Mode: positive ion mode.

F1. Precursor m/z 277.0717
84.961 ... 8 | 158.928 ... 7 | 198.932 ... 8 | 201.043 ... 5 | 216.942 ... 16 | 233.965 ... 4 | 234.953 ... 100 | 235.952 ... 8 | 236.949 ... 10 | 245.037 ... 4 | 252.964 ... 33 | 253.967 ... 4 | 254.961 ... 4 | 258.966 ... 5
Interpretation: Reads as inorganic or metal-containing ion. Eluted at 1.9 min.

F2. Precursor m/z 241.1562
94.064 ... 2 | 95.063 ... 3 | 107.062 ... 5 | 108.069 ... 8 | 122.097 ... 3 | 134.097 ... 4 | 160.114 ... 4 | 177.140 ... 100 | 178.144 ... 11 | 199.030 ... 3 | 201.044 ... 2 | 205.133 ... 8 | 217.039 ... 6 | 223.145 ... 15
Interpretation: Mass differences fit H2O to 223.145, CH2O2 + H2O to 177.140. Ranked ion formulas (unconfirmed): C12H21N2O3+ 0.82. The first would be C12H20N2O3 as [M+H]+. Assuming C12H21N2O3+: fragment formulas: 223.145 C12H19N2O2+, 205.133 C12H17N2O+, 177.140 C11H17N2+, 160.114 C11H14N+, 134.097 C9H12N+, 107.062 C6H7N2+. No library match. Eluted at 1.9 min.

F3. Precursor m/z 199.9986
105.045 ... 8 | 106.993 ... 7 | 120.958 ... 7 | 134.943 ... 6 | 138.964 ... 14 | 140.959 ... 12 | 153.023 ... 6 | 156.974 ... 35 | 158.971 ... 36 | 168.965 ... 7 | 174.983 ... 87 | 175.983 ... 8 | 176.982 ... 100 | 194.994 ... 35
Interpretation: Reads as inorganic or metal-containing ion. Eluted at 1.9 min.

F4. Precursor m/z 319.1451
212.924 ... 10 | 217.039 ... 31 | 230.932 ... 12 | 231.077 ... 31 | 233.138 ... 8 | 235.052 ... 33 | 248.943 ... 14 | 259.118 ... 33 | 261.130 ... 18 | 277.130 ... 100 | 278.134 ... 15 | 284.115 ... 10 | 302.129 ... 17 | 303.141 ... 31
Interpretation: Reads as metal adduct ion. Eluted at 2.0 min.

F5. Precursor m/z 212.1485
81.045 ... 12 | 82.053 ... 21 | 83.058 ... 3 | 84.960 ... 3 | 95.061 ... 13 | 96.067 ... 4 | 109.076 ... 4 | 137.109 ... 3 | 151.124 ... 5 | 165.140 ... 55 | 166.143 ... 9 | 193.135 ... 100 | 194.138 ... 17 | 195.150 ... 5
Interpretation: Ion C11H19N2O2+, likely [M+H]+ of C11H18N2O2; structure open. What was isolated is the M+1 isotope of that ion. Eluted at 2.1 min.

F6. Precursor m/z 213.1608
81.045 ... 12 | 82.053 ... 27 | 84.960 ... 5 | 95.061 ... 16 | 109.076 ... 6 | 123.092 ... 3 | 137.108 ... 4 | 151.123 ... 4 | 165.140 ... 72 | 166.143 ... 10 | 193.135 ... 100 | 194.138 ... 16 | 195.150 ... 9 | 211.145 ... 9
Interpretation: Ion C11H21N2O2+, likely [M+H]+ of C11H20N2O2; structure open. Eluted at 2.1 min.
Fragment ions: 81.045: C4H5N2+ | 95.061: C5H7N2+ | 109.076: C6H9N2+ | 137.108: C8H13N2+ loss of C3H8O2 | 165.140: C10H17N2+ loss of CH4O2 | 195.150: C11H19N2O+ loss of H2O

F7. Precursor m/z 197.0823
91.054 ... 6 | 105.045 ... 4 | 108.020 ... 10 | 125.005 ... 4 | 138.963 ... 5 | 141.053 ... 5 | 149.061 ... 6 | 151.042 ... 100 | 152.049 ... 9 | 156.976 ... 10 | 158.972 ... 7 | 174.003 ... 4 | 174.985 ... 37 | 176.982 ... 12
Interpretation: Best ion formula, uncertain: C10H13O4+. Much of the strong signal is not assigned to this ion. Eluted at 2.2 min.

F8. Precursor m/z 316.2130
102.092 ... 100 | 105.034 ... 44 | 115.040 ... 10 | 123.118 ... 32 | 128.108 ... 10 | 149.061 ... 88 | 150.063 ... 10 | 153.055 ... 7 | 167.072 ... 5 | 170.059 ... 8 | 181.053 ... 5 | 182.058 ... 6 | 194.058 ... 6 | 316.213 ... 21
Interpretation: Ion C16H30NO5+, likely [M+H]+ of C16H29NO5; structure open. A better scan would help confirm this. Eluted at 2.3 min.
Fragment ions: 102.092: C5H12NO+ | 105.034: C7H5O+ | 115.040: C5H7O3+ | 123.118: C9H15+ | 128.108: C7H14NO+ | 149.061: C9H9O2+ | 153.055: C8H9O3+ | 167.072: C9H11O3+ | 316.213: C16H30NO5+ (precursor)
Chance of each structure for C16H29NO5 [M+H]+: 0.09 COC(=O)CCC(=O)OCCN1C(C)(C)CC(O)CC1(C)C | 0.03 CC1(C)CC(OC(=O)CCCC(=O)O)CC(C)(C)N1CCO (in silico) | 0.88 not listed

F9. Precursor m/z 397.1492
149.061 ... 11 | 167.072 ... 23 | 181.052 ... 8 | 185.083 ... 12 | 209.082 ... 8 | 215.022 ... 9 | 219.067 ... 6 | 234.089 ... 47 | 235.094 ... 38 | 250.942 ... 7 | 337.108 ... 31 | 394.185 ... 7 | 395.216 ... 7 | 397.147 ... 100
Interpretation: Ion C17H26NaO9+, likely [M+Na]+ of C17H26O9; structure open. A better scan would help confirm this. Eluted at 2.4 min.
Fragment ions: 149.061: C9H9O2+ | 167.072: C9H11O3+ | 181.052: C9H9O4+ | 185.083: C9H13O4+ | 209.082: C11H13O4+ | 235.094: C11H16NaO4+ | 397.147: C17H26NaO9+ (precursor)
Chance of each structure for C17H26O9 [M+Na]+: 0.17 Dihydrosyringin, COc1cc(CCCO)cc(OC)c1OC1OC(CO)C(O)C(O)C1O | 0.83 not listed

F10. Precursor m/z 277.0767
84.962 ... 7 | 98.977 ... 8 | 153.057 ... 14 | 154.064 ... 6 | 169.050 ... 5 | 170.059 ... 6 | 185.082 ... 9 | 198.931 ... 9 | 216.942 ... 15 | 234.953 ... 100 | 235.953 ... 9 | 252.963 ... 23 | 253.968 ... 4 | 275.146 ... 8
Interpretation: The ion is C12H13N4O2S+. A better scan would help confirm this. Much of the strong signal is not assigned to this ion. Eluted at 2.4 min.

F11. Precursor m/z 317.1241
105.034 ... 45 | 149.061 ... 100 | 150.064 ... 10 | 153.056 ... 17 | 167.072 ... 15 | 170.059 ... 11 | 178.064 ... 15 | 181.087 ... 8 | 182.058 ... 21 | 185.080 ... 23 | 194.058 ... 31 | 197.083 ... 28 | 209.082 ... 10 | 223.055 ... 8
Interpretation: Best ion formula, uncertain: C14H21O8+. The call may need more than this one scan. Eluted at 2.5 min.
Fragment ions: 105.034: C7H5O+ | 149.061: C9H9O2+ | 153.056: C8H9O3+ | 167.072: C9H11O3+ | 181.087: C10H13O3+ | 185.080: C9H13O4+ | 197.083: C10H13O4+ | 209.082: C11H13O4+

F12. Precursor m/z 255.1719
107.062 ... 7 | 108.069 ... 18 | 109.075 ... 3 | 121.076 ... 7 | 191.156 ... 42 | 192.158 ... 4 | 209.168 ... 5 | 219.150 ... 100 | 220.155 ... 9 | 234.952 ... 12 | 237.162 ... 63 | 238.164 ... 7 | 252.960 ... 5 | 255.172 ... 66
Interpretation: Ion C13H23N2O3+, likely [M+H]+ of C13H22N2O3; structure open. Eluted at 2.5 min.
Fragment ions: 107.062: C6H7N2+ | 121.076: C7H9N2+ | 191.156: C12H19N2+ loss of CH2O2 + H2O | 219.150: C13H19N2O+ loss of 2 H2O | 237.162: C13H21N2O2+ loss of H2O | 255.172: C13H23N2O3+ (precursor)
Chance of each structure for C13H22N2O3 [M+H]+: 0.11 O=C(O)CCCCCCCCC(O)c1cnc[nH]1 (in silico) | 0.89 not listed

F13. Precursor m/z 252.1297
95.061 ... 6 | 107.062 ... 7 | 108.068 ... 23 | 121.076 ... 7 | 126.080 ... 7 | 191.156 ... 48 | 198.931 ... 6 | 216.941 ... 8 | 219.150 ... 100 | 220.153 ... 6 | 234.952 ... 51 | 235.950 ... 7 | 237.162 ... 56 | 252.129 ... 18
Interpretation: Reads as inorganic or metal-containing ion. A better scan would help confirm this. Eluted at 2.5 min.

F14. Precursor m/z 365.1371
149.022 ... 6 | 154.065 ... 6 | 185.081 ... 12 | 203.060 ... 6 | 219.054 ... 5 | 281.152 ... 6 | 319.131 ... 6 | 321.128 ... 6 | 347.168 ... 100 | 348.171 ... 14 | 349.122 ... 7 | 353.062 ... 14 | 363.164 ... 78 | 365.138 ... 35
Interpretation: The ion is C20H22NaO5+. This ion alone may not settle the call. Much of the strong signal is not assigned to this ion. Eluted at 2.5 min.

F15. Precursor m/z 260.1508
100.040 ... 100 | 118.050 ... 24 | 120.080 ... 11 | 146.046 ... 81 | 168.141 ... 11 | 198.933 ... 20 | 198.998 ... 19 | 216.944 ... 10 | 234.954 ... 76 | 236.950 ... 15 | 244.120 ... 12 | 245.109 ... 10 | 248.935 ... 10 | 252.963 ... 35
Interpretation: Best ion formula, uncertain: C12H22NO5+. Eluted at 2.5 min.
Fragment ions: 100.040: C4H6NO2+ | 118.050: C4H8NO3+ | 120.080: C8H10N+ | 146.046: C5H8NO4+ | 244.120: C11H18NO5+ loss of CH4

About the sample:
Species: Homo sapiens
Acquired on: impact
Study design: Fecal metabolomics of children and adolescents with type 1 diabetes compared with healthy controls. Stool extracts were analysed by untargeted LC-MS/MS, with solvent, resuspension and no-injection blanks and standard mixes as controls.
Material: feces
Method: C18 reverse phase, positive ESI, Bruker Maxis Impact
Extract: methanol-water (1:1)
Clinical group: healthy
Data set: SEED Grants - - Fecal
